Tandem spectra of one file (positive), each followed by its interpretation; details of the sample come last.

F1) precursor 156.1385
• 57.070[17] [C4H9+ (C5H9NO lost)]
• 72.081[100] [C4H10N+ (C5H8O lost)]
• 74.938[7]
• 115.964[21]
• 133.975[5]
-> Ion C9H18NO+, likely [M+H]+ of C9H17NO; structure open. Estimated probability 0.85. Elutes at 3.3 min.

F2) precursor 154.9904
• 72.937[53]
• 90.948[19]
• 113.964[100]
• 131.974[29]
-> Reads as inorganic or metal-containing ion. Estimated probability 0.80. Elutes at 3.2 min.

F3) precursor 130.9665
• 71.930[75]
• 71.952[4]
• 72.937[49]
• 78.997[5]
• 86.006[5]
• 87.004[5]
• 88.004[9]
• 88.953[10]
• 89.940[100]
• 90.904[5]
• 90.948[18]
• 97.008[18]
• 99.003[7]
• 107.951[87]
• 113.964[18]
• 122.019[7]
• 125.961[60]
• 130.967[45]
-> Probably not a sample metabolite as such: iron adduct ion, FeC2H5NO2+. Estimated probability 0.97. Elutes at 3.6 min.

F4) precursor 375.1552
• 152.071[41] [C8H10NO2+]
• 194.081[100] [C10H12NO3+]
-> Ion C19H23N2O6+, likely [M+H]+ of C19H22N2O6; structure open. Estimated probability 0.81. Elutes at 3.3 min.
Ranked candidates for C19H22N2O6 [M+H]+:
Cc1c(C=O)[nH]c(Cc2[nH]c(C=O)c(C)c2CCC(=O)O)c1CCC(=O)O (46%)
Cc1c(Cc2[nH]c(C=O)c(CCC(=O)O)c2C)[nH]c(C=O)c1CCC(=O)O (in silico) (3%)
not listed (51%)

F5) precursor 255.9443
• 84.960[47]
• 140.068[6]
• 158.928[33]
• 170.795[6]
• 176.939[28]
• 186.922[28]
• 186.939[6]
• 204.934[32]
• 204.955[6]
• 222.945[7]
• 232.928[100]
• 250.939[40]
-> Reads as inorganic or metal-containing ion. Estimated probability 0.80. Elutes at 3.5 min.

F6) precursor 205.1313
• 55.033[3]
• 84.960[16]
• 112.928[3]
• 178.121[68] [C9H17NNaO+ (HCN lost)]
• 179.124[5]
• 189.915[4]
• 205.132[100] [C10H18N2NaO+ precursor]
-> The ion is C10H18N2NaO+. This scan alone may not settle the call. Estimated probability 0.93. Elutes at 3.3 min.

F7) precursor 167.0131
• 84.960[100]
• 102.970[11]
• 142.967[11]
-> Probably not a sample metabolite as such: calcium adduct ion, CaC5H7N2O2+. Estimated probability 0.86. Elutes at 3.4 min.

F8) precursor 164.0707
• 55.017[6]
• 55.935[5]
• 79.054[8] [C6H7+ (C3H3NO2 lost)]
• 91.054[8] [C7H7+ (C2H3NO2 lost)]
• 100.025[12]
• 108.081[32] [C7H10N+ (C2O2 lost)]
• 113.964[16]
• 119.086[7]
• 136.076[75] [C8H10NO+ (CO lost)]
• 139.982[9]
• 140.030[15]
• 140.972[8]
• 146.060[9] [C9H8NO+ (H2O lost)]
• 164.071[100] [C9H10NO2+ precursor]
-> Tentative composition C9H10NO2+. Estimated probability 0.90. Elutes at 3.7 min.

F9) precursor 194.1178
• 58.066[18] [C3H8N+]
• 107.049[3] [C7H7O+ (C4H9NO lost)]
• 135.044[62] [C8H7O2+ (C3H9N lost)]
• 136.047[3]
• 194.118[100] [C11H16NO2+ precursor]
-> [M]+ of C11H16NO2; best candidate, uncertain: (4-carboxyphenyl)methyl-trimethylazanium, C[N+](C)(C)Cc1ccc(C(=O)O)cc1. Estimated probability 0.58. Elutes at 3.2 min.
Ranked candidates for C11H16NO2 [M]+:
(4-carboxyphenyl)methyl-trimethylazanium, C[N+](C)(C)Cc1ccc(C(=O)O)cc1 (58%)
(3-carboxyphenyl)methyl-trimethylazanium, C[N+](C)(C)Cc1cccc(C(=O)O)c1 (6%)
not listed (36%)

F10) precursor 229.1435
• 53.015[6]
• 60.081[10]
• 67.055[65] [C5H7+]
• 77.939[6]
• 84.960[11]
• 92.973[6]
• 109.101[100] [C8H13+]
• 126.025[8]
• 127.033[12]
• 185.099[11]
• 186.105[9]
• 229.143[47] [C12H21O4+ precursor]
-> Ion C12H21O4+, likely [M+H]+ of C12H20O4; structure open. This scan alone may not settle the call. Estimated probability 0.91. Elutes at 3.2 min.

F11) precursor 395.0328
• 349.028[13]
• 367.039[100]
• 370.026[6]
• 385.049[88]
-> Precursor loses CO to 367.039, CH2O2 to 349.028. Elutes at 3.6 min.

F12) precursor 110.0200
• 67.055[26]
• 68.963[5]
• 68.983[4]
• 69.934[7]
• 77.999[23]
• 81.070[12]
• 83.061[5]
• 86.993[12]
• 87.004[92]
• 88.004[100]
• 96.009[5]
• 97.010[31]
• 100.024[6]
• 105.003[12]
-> Probably not a sample metabolite as such: magnesium adduct ion, MgC2H4N3O+. Estimated probability 0.91. Elutes at 3.6 min.

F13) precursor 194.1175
• 58.066[17] [C3H8N+]
• 135.044[61] [C8H7O2+ (C3H9N lost)]
• 194.118[100] [C11H16NO2+ precursor]
-> [M]+ of C11H16NO2; best candidate, uncertain: (4-carboxyphenyl)methyl-trimethylazanium, C[N+](C)(C)Cc1ccc(C(=O)O)cc1. Estimated probability 0.58. Elutes at 3.7 min.
Ranked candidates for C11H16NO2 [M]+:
(4-carboxyphenyl)methyl-trimethylazanium, C[N+](C)(C)Cc1ccc(C(=O)O)cc1 (58%)
(3-carboxyphenyl)methyl-trimethylazanium, C[N+](C)(C)Cc1cccc(C(=O)O)c1 (6%)
not listed (36%)

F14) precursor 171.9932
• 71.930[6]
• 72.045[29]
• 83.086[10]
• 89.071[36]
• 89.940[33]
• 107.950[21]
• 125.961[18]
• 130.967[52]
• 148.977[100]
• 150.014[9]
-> Reads as inorganic or metal-containing ion. Estimated probability 0.80. Elutes at 3.1 min.

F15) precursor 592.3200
• 69.996[4]
• 86.097[62] [C5H12N+]
• 97.102[4] [C7H13+]
• 104.107[18] [C5H14NO+]
• 146.982[24] [C2H5NaO4P+]
• 184.073[8]
• 409.256[100] [C21H38NaO6+]
• 533.250[19] [C23H43NaO10P+ (C3H9N lost)]
• 534.251[7]
• 592.317[5] [C26H52NNaO10P+ precursor]
-> Ion C26H52NNaO10P+, likely [M+Na]+ of C26H52NO10P; structure open. Class: Glycerophospholipids. Estimated probability 0.78. Elutes at 3.7 min.

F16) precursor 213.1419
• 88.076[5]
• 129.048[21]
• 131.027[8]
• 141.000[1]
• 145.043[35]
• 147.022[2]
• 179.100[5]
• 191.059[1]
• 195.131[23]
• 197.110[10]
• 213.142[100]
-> Precursor loses H2O to 195.131. Elutes at 3.6 min.

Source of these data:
Organism: Mus musculus
Instrument: Q Exactive
Preparation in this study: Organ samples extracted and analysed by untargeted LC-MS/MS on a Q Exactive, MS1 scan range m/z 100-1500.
Sample: material: blood; sex: female
Data set: ABX 3D Mouse Plates 22-28
